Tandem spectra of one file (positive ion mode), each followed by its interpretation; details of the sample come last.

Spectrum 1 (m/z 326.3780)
**trace (up to 10%)** 187.224
**minor (10 to 30%)** 186.220 [C12H28N+]
**dominant (over 70%)** 326.378 [C22H48N+ (precursor)]
-> Didecyl-dimethylammonium, CCCCCCCCCC[N+](C)(C)CCCCCCCCCC or a close isomer (C22H48N, [M]+). Class: Organonitrogen compounds. Estimated probability 0.96. Elutes at 513 s.
Chance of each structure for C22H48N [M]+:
  Didecyl-dimethylammonium, CCCCCCCCCC[N+](C)(C)CCCCCCCCCC 0.96
  not listed 0.04

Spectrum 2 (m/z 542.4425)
**trace (up to 10%)** 340.321,285.267,217.131,171.099,125.095,107.084,97.101
**minor (10 to 30%)** 542.442 [C31H60NO6+ (precursor)],284.265,216.130
**dominant (over 70%)** 283.263 [C18H35O2+],215.128 [C11H19O4+]
-> Ion formula probably C31H60NO6+. Estimated probability 0.67. Elutes at 518 s.
Chance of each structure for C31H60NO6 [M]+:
  CCCCCCCCCCCCCCCC(=O)OCC[N+](C)(C)CCOC(=O)CCCCCCCC(=O)O (in silico) 0.15
  not listed 0.85

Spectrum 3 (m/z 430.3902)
**trace (up to 10%)** 430.389 [C25H52NO4+ (precursor)],428.777,428.272,313.302
**minor (10 to 30%)** 312.298
**dominant (over 70%)** 311.295 [C20H39O2+]
-> Tentatively bis(2-hydroxyethyl)-methyl-(2-octadecanoyloxyethyl)azanium, CCCCCCCCCCCCCCCCCC(=O)OCC[N+](C)(CCO)CCO or a related isomer (C25H52NO4, [M]+). Estimated probability 0.62. Elutes at 522 s.
Chance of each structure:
  bis(2-hydroxyethyl)-methyl-(2-octadecanoyloxyethyl)azanium, CCCCCCCCCCCCCCCCCC(=O)OCC[N+](C)(CCO)CCO as [M]+ 0.62
  2-(2-prop-2-enoxyethoxy)ethyl octadecanoate, C=CCOCCOCCOC(=O)CCCCCCCCCCCCCCCCC as [M+NH4]+ 0.04
  2-[2-[2-(methylamino)ethoxy]ethoxy]ethyl octadecanoate, CCCCCCCCCCCCCCCCCC(=O)OCCOCCOCCNC as [M+H]+ 0.03
  not listed 0.31

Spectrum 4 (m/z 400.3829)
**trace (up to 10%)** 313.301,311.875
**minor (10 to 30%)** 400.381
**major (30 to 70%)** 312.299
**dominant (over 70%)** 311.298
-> Ion formula probably C24H50NO3+. A better scan would help confirm this. Some main peaks are unassigned, so the spectrum may be mixed. Elutes at 523 s.

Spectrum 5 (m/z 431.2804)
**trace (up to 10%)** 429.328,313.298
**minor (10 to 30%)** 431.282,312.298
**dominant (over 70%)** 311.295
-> Composition C26H39O5+; not identified further. A better scan would help confirm this. Elutes at 523 s.

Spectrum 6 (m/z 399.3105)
**trace (up to 10%)** 313.299
**minor (10 to 30%)** 312.297
**major (30 to 70%)** 311.295 [C20H39O2+]
**dominant (over 70%)** 399.310 [C21H44NaO5+ (precursor)]
-> Tentatively 2-[2-[2-(2-tridecan-7-yloxyethoxy)ethoxy]ethoxy]ethanol, CCCCCCC(CCCCCC)OCCOCCOCCOCCO or a related isomer (C21H44O5, [M+Na]+). Class: Organooxygen compounds. Another ion of the same compound would help confirm this. Estimated probability 0.51. Elutes at 540 s.

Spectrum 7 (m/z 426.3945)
**trace (up to 10%)** 324.331,109.100 [C8H13+]
**minor (10 to 30%)** 426.394 [C26H52NO3+ (precursor)],338.313
**dominant (over 70%)** 337.309 [C22H41O2+]
-> Ion formula probably C26H52NO3+. Estimated probability 0.74. Elutes at 543 s.

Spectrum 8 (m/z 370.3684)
**trace (up to 10%)** 313.299,284.264,283.263
**minor (10 to 30%)** 370.364 [C23H48NO2+ (precursor)],312.297
**dominant (over 70%)** 311.294 [C20H39O2+]
-> Likely Choline stearate, CCCCCCCCCCCCCCCCCC(=O)OCC[N+](C)(C)C or a close isomer (C23H48NO2, [M]+). Class: Organonitrogen compounds. Estimated probability 0.80. Elutes at 547 s.
Chance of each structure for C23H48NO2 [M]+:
  Choline stearate, CCCCCCCCCCCCCCCCCC(=O)OCC[N+](C)(C)C 0.80
  not listed 0.20

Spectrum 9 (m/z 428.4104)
**trace (up to 10%)** 426.398,341.331,338.305,311.293,116.107,111.116,109.099
**minor (10 to 30%)** 428.409 [C26H54NO3+ (precursor)],340.327,337.309
**dominant (over 70%)** 339.324 [C22H43O2+]
-> Ion C26H54NO3+, likely [M]+ of C26H54NO3; structure open. Estimated probability 0.81. Elutes at 550 s.
Chance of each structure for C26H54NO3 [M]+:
  CCCCCCCCCCCCCCCCCCCC(=O)OCC[N+](C)(C)CCO (in silico) 0.17
  not listed 0.83

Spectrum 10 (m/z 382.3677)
**minor (10 to 30%)** 380.312,312.299
**dominant (over 70%)** 311.295 [C20H39O2+]
-> Ion formula probably C24H48NO2+. Estimated probability 0.76. Elutes at 554 s.

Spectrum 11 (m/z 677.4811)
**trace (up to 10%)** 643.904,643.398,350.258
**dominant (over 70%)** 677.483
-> Composition C34H70NaO11+; not identified further. Another ion of the same compound would help confirm this. Elutes at 558 s.

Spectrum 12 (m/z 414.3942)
**trace (up to 10%)** 327.317,312.298,190.128,95.087 [C7H11+]
**minor (10 to 30%)** 326.313,311.293 [C20H39O2+]
**major (30 to 70%)** 414.393 [C25H52NO3+ (precursor)]
**dominant (over 70%)** 325.309 [C21H41O2+]
-> Ion C25H52NO3+, likely [M]+ of C25H52NO3; structure open. Estimated probability 0.84. Elutes at 565 s.
Chance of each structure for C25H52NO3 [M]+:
  CCCCCCCCCCCCCCCCCC(=O)OCCC[N+](C)(C)CCO (in silico) 0.11
  not listed 0.89

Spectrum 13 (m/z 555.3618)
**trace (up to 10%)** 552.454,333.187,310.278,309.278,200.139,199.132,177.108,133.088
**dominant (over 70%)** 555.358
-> Ion formula probably C32H52NaO6+. A better scan would help confirm this. Elutes at 566 s.

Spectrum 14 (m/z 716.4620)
**trace (up to 10%)** 714.468,421.244 [C20H37O9+],419.233,311.290,232.131 [C14H18NO2+],221.138 [C10H21O5+],166.089 [C6H16NO2S+],144.077,133.086 [C6H13O3+]
**dominant (over 70%)** 716.461 [C34H70NO12S+ (precursor)]
-> Ion formula probably C34H70NO12S+. A better scan would help confirm this. Estimated probability 0.73. Elutes at 578 s.

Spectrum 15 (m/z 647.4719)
**trace (up to 10%)** 501.349,421.244 [C18H38NaO9+],377.214 [C16H34NaO8+],333.183,265.169,221.136 [C10H21O5+],188.103,177.113,166.090,133.087 [C6H13O3+],117.092 [C6H13O2+]
**minor (10 to 30%)** 144.075
**dominant (over 70%)** 647.471 [C33H68NaO10+ (precursor)]
-> Ion C33H68NaO10+, likely [M+Na]+ of C33H68O10; structure open. Estimated probability 0.76. Elutes at 584 s.
Chance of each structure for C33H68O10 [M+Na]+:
  CCCCCCCCCCCCCCCOCCOCCOCCOCCOCCOCCOCCOCCOCCO 0.39
  CCCCCCCCCCCCCOCCOCCOCCOCCOCCOCCOCCOCCOCCOCC 0.12
  CCCCCCCCCCCCOCC(C)OCC(C)OCC(C)OCCOCCOCCOCCOCCOCCO 0.05
  not listed 0.44

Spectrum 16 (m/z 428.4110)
**trace (up to 10%)** 341.332
**minor (10 to 30%)** 428.410 [C26H54NO3+ (precursor)],340.329
**dominant (over 70%)** 339.327 [C22H43O2+]
-> Ion C26H54NO3+, likely [M]+ of C26H54NO3; structure open. Estimated probability 0.81. Elutes at 586 s.
Chance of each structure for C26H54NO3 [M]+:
  CCCCCCCCCCCCCCCCCCCC(=O)OCC[N+](C)(C)CCO (in silico) 0.17
  not listed 0.83

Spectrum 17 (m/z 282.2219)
**trace (up to 10%)** 135.098,106.065 [C7H8N+]
**minor (10 to 30%)** 211.133,210.128 [C15H16N+]
**major (30 to 70%)** 134.096 [C9H12N+]
**dominant (over 70%)** 282.221 [C20H28N+ (precursor)]
-> [M+H]+ of C20H27N; best candidate, uncertain: N-phenyl-4-(2,4,4-trimethylpentan-2-yl)aniline, CC(C)(C)CC(C)(C)c1ccc(Nc2ccccc2)cc1. Class: Benzene and substituted derivatives. Estimated probability 0.58. Elutes at 588 s.
Chance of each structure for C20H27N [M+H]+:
  N-phenyl-4-(2,4,4-trimethylpentan-2-yl)aniline, CC(C)(C)CC(C)(C)c1ccc(Nc2ccccc2)cc1 0.58
  DBDPA, CC(C)(C)c1ccc(Nc2ccc(C(C)(C)C)cc2)cc1 0.10
  4-(2-methylheptan-2-yl)-N-phenylaniline, CCCCCC(C)(C)c1ccc(Nc2ccccc2)cc1 0.06
  not listed 0.26

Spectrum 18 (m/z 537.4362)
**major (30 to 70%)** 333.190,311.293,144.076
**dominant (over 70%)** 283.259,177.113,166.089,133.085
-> Ion formula probably C29H61O8+. A better scan would help confirm this. Some main peaks are unassigned, so the spectrum may be mixed. Elutes at 592 s.

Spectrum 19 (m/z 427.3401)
**trace (up to 10%)** 425.412,341.335,340.327
**minor (10 to 30%)** 339.324 [C22H43O2+]
**dominant (over 70%)** 427.338 [C23H48NaO5+ (precursor)]
-> Tentatively 2-[2-[2-(2-pentadecoxyethoxy)ethoxy]ethoxy]ethanol, CCCCCCCCCCCCCCCOCCOCCOCCOCCO or a related isomer (C23H48O5, [M+Na]+). Class: Organooxygen compounds. Another ion of the same compound would help confirm this. Estimated probability 0.62. Elutes at 595 s.

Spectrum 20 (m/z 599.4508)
**trace (up to 10%)** 597.428,161.097 [C11H13O+]
**dominant (over 70%)** 599.449 [C32H64NaO8+ (precursor)]
-> Ion C32H64NaO8+, likely [M+Na]+ of C32H64O8; structure open. Another ion of the same compound would help confirm this. Estimated probability 0.77. Elutes at 626 s.

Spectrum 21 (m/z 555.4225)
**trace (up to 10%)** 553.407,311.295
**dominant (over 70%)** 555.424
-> Ion formula probably C30H60NaO7+. Another ion of the same compound would help confirm this. Elutes at 630 s.

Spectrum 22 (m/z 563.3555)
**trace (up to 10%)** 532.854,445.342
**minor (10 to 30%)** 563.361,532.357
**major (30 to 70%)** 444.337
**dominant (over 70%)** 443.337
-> Ion formula probably C30H52NaO8+. Estimated probability 0.63. Elutes at 648 s.
Chance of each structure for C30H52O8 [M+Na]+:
  CCCCCCCCCCCCCOCCOCCOCCOCCOCCOC(=O)c1ccccc1O (in silico) 0.14
  not listed 0.86

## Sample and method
Organism listed for the study: Homo sapiens
Acquired on: maXis
Health: no asthma
Material: child mattress dust
Title: Mattress Dust
Tags: asthma
